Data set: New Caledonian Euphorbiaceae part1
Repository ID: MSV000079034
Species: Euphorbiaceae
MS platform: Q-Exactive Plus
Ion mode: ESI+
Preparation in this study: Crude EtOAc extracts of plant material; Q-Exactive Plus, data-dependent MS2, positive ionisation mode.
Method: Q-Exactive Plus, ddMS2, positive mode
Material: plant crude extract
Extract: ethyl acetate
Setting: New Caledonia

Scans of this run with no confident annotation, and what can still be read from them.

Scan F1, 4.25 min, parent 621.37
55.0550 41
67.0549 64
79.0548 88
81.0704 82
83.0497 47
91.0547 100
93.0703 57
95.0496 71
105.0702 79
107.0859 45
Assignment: Fragments with one fitting formula: 107.0859 C8H11+, 105.0702 C8H9+, 93.0703 C7H9+, 91.0547 C7H7+, 81.0704 C6H9+, 79.0548 C6H7+, 67.0549 C5H7+, 55.0550 C4H7+. Often a marker: 91.0547 (benzyl or tropylium); isomers are possible. No confident formula. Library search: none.

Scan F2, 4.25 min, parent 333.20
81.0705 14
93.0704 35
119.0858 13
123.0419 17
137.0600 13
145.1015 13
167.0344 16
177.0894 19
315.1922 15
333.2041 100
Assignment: Fragments with one fitting formula: 119.0858 C9H11+, 93.0704 C7H9+, 81.0705 C6H9+. No confident formula. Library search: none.

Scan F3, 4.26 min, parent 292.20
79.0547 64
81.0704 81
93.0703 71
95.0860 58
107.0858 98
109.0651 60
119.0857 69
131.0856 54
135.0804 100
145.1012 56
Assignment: Fragments with one fitting formula: 131.0856 C10H11+, 119.0857 C9H11+, 107.0858 C8H11+, 95.0860 C7H11+, 93.0703 C7H9+, 81.0704 C6H9+, 79.0547 C6H7+. No confident formula. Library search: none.

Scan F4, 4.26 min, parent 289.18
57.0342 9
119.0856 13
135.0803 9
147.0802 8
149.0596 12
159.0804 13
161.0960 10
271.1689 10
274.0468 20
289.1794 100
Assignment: Fragments with one fitting formula: 119.0856 C9H11+, 57.0342 C3H5O+. No confident formula. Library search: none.

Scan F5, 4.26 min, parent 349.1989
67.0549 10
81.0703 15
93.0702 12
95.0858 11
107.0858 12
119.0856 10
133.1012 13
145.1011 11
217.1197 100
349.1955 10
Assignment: Fragments with one fitting formula: 119.0856 C9H11+, 107.0858 C8H11+, 95.0858 C7H11+, 93.0702 C7H9+, 81.0703 C6H9+, 67.0549 C5H7+. No confident formula. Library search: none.

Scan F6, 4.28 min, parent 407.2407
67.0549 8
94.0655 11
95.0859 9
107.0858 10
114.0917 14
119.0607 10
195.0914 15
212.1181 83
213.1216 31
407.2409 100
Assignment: Fragments with one fitting formula: 107.0858 C8H11+, 95.0859 C7H11+, 94.0655 C6H8N+, 67.0549 C5H7+. No confident formula. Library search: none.

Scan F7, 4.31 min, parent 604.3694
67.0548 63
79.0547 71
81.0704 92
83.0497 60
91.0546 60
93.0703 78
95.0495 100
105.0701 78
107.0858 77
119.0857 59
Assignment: Fragments with one fitting formula: 119.0857 C9H11+, 107.0858 C8H11+, 105.0701 C8H9+, 93.0703 C7H9+, 91.0546 C7H7+, 81.0704 C6H9+, 79.0547 C6H7+, 67.0548 C5H7+. Often a marker: 91.0546 (benzyl or tropylium); isomers are possible. No confident formula. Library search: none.

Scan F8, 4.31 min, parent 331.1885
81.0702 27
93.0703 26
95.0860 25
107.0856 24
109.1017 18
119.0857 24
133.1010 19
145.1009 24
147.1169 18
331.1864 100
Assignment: Fragments with one fitting formula: 119.0857 C9H11+, 109.1017 C8H13+, 107.0856 C8H11+, 95.0860 C7H11+, 93.0703 C7H9+, 81.0702 C6H9+. No confident formula. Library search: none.

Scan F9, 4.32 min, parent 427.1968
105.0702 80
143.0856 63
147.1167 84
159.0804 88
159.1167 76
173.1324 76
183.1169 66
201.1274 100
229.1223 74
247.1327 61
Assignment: Fragments with one fitting formula: 173.1324 C13H17+, 143.0856 C11H11+, 105.0702 C8H9+. No confident formula. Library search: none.

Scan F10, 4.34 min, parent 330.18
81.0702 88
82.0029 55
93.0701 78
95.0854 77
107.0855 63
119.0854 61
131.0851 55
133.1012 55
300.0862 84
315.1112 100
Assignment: Fragments with one fitting formula: 119.0854 C9H11+, 107.0855 C8H11+, 95.0854 C7H11+, 93.0701 C7H9+, 81.0702 C6H9+. No confident formula. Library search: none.

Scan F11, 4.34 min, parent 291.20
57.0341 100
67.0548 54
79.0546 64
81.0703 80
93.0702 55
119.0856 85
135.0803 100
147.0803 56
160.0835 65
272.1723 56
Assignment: Fragments with one fitting formula: 81.0703 C6H9+, 79.0546 C6H7+, 67.0548 C5H7+, 57.0341 C3H5O+. No confident formula. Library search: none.

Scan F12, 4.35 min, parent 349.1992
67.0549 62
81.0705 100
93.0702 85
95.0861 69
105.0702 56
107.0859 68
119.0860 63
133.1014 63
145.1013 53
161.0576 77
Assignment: Fragments with one fitting formula: 119.0860 C9H11+, 107.0859 C8H11+, 105.0702 C8H9+, 95.0861 C7H11+, 93.0702 C7H9+, 81.0705 C6H9+, 67.0549 C5H7+. No confident formula. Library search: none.

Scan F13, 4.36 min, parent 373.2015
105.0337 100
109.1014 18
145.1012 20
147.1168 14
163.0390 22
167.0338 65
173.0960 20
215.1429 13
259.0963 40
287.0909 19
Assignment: Fragments with one fitting formula: 109.1014 C8H13+. No confident formula. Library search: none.

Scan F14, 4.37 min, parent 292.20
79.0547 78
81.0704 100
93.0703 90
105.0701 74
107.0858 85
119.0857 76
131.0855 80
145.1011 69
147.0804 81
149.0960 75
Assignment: Fragments with one fitting formula: 131.0855 C10H11+, 119.0857 C9H11+, 107.0858 C8H11+, 93.0703 C7H9+, 81.0704 C6H9+, 79.0547 C6H7+. No confident formula. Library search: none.

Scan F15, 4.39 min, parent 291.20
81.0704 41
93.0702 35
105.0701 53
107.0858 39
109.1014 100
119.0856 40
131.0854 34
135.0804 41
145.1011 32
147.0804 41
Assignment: Fragments with one fitting formula: 81.0704 C6H9+. No confident formula. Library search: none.
